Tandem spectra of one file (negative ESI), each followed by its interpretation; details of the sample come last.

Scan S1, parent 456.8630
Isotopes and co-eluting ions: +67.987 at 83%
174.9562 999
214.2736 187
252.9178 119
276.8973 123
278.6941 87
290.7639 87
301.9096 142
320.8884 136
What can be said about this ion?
Reads as inorganic or metal-containing ion. Estimated probability 0.80. Eluted at 5.3 min. Energy setting: 25.

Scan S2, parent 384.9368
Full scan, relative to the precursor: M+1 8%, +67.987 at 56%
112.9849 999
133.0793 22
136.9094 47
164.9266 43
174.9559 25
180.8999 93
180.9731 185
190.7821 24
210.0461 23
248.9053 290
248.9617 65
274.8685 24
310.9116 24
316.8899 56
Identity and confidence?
Reads as inorganic or metal-containing ion. Estimated probability 0.80. Eluted at 5.3 min. Energy setting: 25.

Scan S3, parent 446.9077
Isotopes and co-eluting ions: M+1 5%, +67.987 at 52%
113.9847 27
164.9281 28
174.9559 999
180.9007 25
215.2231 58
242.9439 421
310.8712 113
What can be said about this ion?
Reads as inorganic or metal-containing ion. Estimated probability 0.80. Eluted at 5.3 min. Energy setting: 25.

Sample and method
Species: Homo sapiens
Acquired on: ABI Sciex 6600 TripleTOF
Material: Cultured cells
Strain: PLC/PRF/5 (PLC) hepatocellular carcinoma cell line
Genotype: wild type
This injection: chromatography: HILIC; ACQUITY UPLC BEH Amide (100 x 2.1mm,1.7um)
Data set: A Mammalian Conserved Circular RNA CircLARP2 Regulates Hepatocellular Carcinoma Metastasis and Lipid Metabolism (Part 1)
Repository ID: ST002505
